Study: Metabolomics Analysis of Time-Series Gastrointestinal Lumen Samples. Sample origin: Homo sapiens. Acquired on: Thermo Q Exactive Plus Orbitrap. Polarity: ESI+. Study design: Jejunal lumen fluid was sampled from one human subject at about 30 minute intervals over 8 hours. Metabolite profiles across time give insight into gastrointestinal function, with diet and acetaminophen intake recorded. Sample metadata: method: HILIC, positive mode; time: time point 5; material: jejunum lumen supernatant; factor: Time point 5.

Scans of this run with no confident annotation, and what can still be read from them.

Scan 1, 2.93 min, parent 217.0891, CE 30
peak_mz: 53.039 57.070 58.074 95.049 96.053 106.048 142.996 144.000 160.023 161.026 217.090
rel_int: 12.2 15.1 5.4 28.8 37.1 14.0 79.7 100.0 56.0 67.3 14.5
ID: Probably not a sample metabolite as such: magnesium adduct ion, MgC4H16N3O4Na+.

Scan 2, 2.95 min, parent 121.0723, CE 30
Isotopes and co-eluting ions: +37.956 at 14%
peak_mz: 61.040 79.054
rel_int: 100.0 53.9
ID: Ion formula probably C2H9N4O2+.

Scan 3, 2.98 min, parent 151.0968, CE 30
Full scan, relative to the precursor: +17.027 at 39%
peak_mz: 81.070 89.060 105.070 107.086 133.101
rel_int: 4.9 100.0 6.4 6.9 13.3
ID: Tentatively Triethylene glycol, OCCOCCOCCO or a related isomer (C6H14O4, [M+H]+). Likely class: Organooxygen compounds.
Assigned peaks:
  89.060 = C4H9O2+
Ranked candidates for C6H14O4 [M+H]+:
  45% Triethylene glycol, OCCOCCOCCO
  55% none of these

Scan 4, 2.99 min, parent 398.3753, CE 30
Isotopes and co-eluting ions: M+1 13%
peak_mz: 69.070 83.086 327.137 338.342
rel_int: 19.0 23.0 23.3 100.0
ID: Ion formula probably C23H48N3O2+.
Assigned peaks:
  338.342 = C22H44NO+
  83.086 = C6H11+
  69.070 = C5H9+

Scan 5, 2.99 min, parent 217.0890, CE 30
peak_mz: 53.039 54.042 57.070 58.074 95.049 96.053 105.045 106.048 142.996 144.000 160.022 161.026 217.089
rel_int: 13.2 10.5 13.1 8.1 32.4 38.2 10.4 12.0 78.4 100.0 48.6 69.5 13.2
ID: Probably not a sample metabolite as such: magnesium adduct ion, MgC4H16N3O4Na+.

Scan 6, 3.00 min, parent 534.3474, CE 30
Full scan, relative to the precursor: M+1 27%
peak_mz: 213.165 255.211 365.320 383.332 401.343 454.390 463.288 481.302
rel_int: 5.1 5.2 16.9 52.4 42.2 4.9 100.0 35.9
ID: C27H52NO7S+; most likely C27H48O7S as [M+NH4]+. No structure assigned.

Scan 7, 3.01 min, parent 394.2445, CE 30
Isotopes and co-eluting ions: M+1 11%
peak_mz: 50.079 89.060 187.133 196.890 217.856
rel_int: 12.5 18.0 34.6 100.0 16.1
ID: Ion formula probably C18H36NO8+. This scan alone may not settle the call. Much of the strong signal is not assigned to this ion.

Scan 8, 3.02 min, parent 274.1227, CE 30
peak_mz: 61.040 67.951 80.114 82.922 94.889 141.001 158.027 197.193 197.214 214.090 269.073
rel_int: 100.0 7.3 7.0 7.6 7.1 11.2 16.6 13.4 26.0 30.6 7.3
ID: Tentative formulas, best first: C11H20N3O3S+ 0.32. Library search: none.

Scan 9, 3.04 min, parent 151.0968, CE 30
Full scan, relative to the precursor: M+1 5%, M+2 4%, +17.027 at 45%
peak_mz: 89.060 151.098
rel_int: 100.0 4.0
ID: C6H15O4+; most likely C6H14O4 as [M+H]+. No structure assigned.
Assigned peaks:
  151.098 = precursor
  89.060 = C4H9O2+
Ranked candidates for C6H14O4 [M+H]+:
  41% Triethylene glycol, OCCOCCOCCO
  59% none of these

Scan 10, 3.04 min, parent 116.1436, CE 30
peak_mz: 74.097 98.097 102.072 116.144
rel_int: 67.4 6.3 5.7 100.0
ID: C7H18N+; most likely C7H17N as [M+H]+. No structure assigned. Likely class: Organonitrogen compounds.
Assigned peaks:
  116.144 = precursor
  74.097 = C4H12N+
Ranked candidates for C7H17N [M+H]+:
  24% CCCN(CC)CC
  4% N-methyl-N-propan-2-ylpropan-2-amine, CC(C)N(C)C(C)C
  3% N-methyl-N-propan-2-ylpropan-1-amine, CCCN(C)C(C)C
  69% none of these

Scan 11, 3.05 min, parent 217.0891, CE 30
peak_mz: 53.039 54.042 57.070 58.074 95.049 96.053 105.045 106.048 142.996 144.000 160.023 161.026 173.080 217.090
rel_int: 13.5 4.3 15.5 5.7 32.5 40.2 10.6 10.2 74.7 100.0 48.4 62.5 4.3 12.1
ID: Probably not a sample metabolite as such: magnesium adduct ion, MgC4H16N3O4Na+.

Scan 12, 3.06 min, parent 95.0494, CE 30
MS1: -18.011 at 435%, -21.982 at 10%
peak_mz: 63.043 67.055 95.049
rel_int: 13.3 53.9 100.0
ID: Composition C6H7O+; not identified further. This scan alone may not settle the call.
Assigned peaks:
  95.049 = precursor
  67.055 = C5H7+

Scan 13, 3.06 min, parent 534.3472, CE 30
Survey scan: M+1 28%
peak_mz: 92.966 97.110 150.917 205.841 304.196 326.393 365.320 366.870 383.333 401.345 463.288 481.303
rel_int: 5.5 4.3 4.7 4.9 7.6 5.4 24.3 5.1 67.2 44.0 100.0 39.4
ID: C27H52NO7S+; most likely C27H48O7S as [M+NH4]+. No structure assigned.

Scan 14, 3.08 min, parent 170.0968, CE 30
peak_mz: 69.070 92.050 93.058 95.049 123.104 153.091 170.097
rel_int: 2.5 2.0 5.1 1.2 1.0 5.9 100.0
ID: Composition C12H12N+; not identified further.

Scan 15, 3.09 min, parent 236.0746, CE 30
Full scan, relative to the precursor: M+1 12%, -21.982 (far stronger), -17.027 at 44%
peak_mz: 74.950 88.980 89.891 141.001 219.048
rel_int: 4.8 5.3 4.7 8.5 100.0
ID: Ion formula probably C12H14NO2S+.
Assigned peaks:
  219.048 = C12H11O2S+
  141.001 = C6H5O2S+

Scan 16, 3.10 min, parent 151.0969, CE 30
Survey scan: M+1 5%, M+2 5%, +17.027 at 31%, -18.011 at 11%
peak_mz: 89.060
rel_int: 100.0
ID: C6H15O4+; most likely C6H14O4 as [M+H]+. No structure assigned.
Assigned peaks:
  89.060 = C4H9O2+
Ranked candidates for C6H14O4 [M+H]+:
  41% Triethylene glycol, OCCOCCOCCO
  59% none of these

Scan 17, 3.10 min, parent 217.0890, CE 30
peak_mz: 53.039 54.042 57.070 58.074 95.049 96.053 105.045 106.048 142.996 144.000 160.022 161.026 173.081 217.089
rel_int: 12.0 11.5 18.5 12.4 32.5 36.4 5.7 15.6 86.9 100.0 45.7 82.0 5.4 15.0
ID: Probably not a sample metabolite as such: magnesium adduct ion, MgC4H16N3O4Na+.

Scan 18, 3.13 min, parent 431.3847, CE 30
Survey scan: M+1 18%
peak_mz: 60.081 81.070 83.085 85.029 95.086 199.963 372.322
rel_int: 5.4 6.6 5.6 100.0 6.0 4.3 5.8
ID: Small ions: 95.086 C7H11+, 85.029 C4H5O2+, 83.085 C6H11+, 81.070 C6H9+, 60.081 C3H10N+. Tentative formulas, best first: C24H51N2O4+ 0.46. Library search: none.

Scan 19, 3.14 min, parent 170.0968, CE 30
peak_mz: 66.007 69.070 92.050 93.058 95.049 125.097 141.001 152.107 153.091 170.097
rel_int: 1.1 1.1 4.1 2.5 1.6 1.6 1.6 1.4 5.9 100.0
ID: Composition C12H12N+; not identified further.

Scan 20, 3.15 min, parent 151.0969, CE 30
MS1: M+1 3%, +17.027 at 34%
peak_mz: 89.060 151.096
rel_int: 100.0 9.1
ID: C6H15O4+; most likely C6H14O4 as [M+H]+. No structure assigned.
Assigned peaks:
  151.096 = precursor
  89.060 = C4H9O2+
Ranked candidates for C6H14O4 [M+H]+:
  41% Triethylene glycol, OCCOCCOCCO
  59% none of these

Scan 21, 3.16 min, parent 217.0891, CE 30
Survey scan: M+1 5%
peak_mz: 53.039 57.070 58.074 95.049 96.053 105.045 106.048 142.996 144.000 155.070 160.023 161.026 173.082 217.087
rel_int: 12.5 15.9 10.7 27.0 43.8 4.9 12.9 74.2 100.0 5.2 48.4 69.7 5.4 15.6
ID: Probably not a sample metabolite as such: magnesium adduct ion, MgC4H16N3O4Na+.

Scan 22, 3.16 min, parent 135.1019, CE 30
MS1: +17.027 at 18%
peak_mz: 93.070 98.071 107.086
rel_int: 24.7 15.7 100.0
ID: Ion formula probably C6H15O3+. Much of the strong signal is not assigned to this ion.

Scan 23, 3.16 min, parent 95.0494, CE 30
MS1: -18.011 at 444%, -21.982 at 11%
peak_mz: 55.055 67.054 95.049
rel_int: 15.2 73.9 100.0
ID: Composition C6H7O+; not identified further. This scan alone may not settle the call.
Assigned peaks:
  95.049 = precursor
  67.054 = C5H7+

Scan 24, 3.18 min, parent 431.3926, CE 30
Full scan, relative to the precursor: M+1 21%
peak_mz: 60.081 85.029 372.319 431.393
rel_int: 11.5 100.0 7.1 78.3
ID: Small ions: 85.029 C4H5O2+, 60.081 C3H10N+. No formula scored well. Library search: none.

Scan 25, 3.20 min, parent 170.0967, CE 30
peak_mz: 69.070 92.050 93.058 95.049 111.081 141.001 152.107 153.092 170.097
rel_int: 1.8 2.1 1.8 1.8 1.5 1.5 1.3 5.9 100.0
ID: Composition C12H12N+; not identified further.

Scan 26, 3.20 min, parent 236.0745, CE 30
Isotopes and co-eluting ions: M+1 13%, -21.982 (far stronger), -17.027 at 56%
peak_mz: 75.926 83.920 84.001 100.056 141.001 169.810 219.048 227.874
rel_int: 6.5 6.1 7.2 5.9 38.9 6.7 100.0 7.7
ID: [M+NH4]+ of C12H10O2S, probably Diphenylsulfone, O=S(=O)(c1ccccc1)c1ccccc1. Likely class: Benzene and substituted derivatives. This scan alone may not settle the call.
Assigned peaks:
  219.048 = C12H11O2S+
  141.001 = C6H5O2S+ (piece *S(=O)(=O)c1ccccc1)
Ranked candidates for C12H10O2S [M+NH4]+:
  89% Diphenylsulfone, O=S(=O)(c1ccccc1)c1ccccc1
  11% none of these

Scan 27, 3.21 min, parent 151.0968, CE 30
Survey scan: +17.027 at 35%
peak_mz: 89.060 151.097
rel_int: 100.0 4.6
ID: C6H15O4+; most likely C6H14O4 as [M+H]+. No structure assigned.
Assigned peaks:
  151.097 = precursor
  89.060 = C4H9O2+
Ranked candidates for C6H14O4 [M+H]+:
  41% Triethylene glycol, OCCOCCOCCO
  59% none of these

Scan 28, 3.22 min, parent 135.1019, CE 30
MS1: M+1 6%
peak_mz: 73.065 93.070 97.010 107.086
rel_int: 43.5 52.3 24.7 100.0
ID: C6H15O3+; most likely C6H14O3 as [M+H]+. No structure assigned. Much of the strong signal is not assigned to this ion.

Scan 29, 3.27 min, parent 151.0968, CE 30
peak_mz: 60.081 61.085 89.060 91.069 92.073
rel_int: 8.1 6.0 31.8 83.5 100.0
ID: Composition C6H15O4+; not identified further. Much of the strong signal is not assigned to this ion. The spectrum may be mixed.
